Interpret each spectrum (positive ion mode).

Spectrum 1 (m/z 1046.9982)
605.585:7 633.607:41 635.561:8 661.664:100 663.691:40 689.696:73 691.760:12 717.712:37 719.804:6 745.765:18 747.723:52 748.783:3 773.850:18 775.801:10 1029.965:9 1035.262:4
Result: Best ion formula, uncertain: C67H132NO6+. Observed at 77.5 min.

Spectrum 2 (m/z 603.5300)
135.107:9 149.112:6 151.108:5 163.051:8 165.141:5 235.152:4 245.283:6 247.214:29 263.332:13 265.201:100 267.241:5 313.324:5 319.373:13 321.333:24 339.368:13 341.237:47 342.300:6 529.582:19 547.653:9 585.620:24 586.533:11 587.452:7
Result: Best ion formula, uncertain: C39H71O4+. This scan alone may not settle the call. Much of the strong signal is not assigned to this ion. Observed at 77.7 min.

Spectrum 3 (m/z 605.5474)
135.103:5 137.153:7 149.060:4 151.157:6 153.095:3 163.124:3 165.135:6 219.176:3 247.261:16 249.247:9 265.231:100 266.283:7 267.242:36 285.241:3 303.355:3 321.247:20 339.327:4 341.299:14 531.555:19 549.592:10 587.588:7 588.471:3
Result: Best ion formula, uncertain: C39H73O4+. Observed at 77.7 min.

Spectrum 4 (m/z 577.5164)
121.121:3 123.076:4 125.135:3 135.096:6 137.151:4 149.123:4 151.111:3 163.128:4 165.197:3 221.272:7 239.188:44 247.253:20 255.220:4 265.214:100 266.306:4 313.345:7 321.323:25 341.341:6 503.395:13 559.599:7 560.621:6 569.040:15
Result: Composition C37H69O4+; not identified further. Observed at 77.7 min.

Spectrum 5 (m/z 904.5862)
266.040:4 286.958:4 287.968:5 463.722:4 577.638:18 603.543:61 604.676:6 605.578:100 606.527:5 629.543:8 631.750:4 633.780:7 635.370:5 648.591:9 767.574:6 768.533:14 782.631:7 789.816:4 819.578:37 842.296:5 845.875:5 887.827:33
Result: Best ion formula, uncertain: C47H87NO13P+. Observed at 77.8 min.
Peak formulas, by exact mass: 606.527 C34H72NO7+; 648.591 C41H78NO4+; 767.574 C41H84O10P+; 768.533 C39H79NO11P+

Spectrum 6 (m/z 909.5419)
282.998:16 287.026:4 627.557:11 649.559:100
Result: Best ion formula, uncertain: C49H82O13P+. This scan alone may not settle the call. Observed at 77.8 min.

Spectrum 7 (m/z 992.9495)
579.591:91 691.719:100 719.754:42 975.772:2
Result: Best ion formula, uncertain: C63H126NO6+. This scan alone may not settle the call. Observed at 77.8 min.

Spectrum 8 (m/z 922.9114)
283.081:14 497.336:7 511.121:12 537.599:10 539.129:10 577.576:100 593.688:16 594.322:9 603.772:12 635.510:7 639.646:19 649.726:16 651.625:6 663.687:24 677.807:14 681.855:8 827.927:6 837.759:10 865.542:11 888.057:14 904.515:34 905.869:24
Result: Best ion formula, uncertain: C59H120NO5+. Observed at 77.9 min.

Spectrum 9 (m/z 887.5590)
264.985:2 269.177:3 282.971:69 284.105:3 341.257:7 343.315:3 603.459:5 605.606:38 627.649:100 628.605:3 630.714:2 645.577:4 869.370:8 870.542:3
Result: Best ion formula, uncertain: C47H84O13P+. This scan alone may not settle the call. Observed at 78.1 min.

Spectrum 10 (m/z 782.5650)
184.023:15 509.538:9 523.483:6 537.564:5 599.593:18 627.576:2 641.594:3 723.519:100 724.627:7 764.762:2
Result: Tentatively the lipid PC 36:4 (C44H80NO8P, [M+H]+). This scan alone may not settle the call. Observed at 78.3 min.
Peak formulas, by exact mass: 184.023 C7H6NO5+; 723.519 C41H74NO7P+•

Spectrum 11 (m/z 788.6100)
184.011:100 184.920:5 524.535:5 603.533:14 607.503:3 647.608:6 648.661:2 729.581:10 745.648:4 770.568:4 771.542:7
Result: Best ion formula, uncertain: C44H87NO8P+. This scan alone may not settle the call. Much of the strong signal is not assigned to this ion. Observed at 78.6 min.

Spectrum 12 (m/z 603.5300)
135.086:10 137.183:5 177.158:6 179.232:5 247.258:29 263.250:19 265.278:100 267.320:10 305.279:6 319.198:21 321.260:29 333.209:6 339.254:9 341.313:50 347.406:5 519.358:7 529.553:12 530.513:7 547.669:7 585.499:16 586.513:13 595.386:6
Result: Best ion formula, uncertain: C39H71O4+. This scan alone may not settle the call. Much of the strong signal is not assigned to this ion. Observed at 78.7 min.

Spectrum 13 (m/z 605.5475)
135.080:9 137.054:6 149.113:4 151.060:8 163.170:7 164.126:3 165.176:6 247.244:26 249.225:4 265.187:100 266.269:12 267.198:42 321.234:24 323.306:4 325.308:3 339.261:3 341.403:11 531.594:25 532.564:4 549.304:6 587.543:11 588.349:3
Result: Best ion formula, uncertain: C39H73O4+. Observed at 78.8 min.

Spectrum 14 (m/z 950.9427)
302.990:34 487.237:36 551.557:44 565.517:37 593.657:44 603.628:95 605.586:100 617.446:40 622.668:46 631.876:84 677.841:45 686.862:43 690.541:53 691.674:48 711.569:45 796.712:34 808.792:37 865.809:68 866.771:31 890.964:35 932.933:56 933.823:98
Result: Best ion formula, uncertain: C61H124NO5+. Observed at 78.8 min.

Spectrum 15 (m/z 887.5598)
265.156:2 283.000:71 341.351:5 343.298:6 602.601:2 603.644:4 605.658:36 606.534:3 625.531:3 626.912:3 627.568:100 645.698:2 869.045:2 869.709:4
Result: Likely formula C45H85O13P ([M+Na]+, ion C45H85NaO13P+). This scan alone may not settle the call. Observed at 79.1 min.
Peak formulas, by exact mass: 343.298 C24H39O+; 603.644 C42H83O+

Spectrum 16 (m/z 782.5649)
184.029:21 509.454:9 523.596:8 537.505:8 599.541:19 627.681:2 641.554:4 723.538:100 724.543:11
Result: Best ion formula, uncertain: C44H81NO8P+. This scan alone may not settle the call. Observed at 79.3 min.

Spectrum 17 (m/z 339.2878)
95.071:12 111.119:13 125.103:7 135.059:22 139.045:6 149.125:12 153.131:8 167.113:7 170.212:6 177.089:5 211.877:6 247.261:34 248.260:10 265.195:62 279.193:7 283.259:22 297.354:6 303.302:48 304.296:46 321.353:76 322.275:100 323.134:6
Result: Composition C21H39O3+; not identified further. This scan alone may not settle the call. Much of the strong signal is not assigned to this ion. Observed at 79.4 min.

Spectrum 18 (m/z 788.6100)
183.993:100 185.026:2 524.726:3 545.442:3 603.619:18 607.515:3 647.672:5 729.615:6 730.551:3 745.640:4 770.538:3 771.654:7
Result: Best ion formula, uncertain: C44H87NO8P+. This scan alone may not settle the call. Observed at 79.7 min.

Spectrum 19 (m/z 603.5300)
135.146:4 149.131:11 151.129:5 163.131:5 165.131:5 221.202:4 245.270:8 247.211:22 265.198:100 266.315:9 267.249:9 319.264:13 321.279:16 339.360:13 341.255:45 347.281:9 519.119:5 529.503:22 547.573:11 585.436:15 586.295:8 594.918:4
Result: Composition C39H71O4+; not identified further. This scan alone may not settle the call. Observed at 79.7 min.

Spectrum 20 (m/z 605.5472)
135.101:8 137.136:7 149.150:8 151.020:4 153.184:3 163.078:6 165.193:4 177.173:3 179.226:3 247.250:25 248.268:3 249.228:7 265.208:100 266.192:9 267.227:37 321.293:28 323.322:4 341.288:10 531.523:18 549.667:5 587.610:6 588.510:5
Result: Composition C39H73O4+; not identified further. This scan alone may not settle the call. Much of the strong signal is not assigned to this ion. Observed at 79.8 min.

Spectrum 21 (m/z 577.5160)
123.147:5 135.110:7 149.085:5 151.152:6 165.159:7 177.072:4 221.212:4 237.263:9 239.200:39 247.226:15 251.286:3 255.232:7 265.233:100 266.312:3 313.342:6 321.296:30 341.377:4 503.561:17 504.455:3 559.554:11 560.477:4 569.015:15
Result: Composition C37H69O4+; not identified further. This scan alone may not settle the call. Observed at 79.8 min.

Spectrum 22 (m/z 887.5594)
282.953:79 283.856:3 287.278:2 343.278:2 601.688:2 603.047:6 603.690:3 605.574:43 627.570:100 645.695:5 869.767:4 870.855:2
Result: Tentatively the lipid PI 38:4 (C47H83O13P, [M+H]+). This scan alone may not settle the call. Observed at 80.2 min.
Peak formulas, by exact mass: 627.570 C42H75O3+

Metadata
Source: Homo sapiens
Instrument: LTQ Orbitrap Velos
Preparation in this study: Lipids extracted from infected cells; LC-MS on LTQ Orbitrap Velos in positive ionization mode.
Sample: treatment: mock infection; dose: MOI 5; strain: 2B4; time: 12 h post-infection; method: lipidomics, positive ionization, LTQ Orbitrap Velos; material: cells
Data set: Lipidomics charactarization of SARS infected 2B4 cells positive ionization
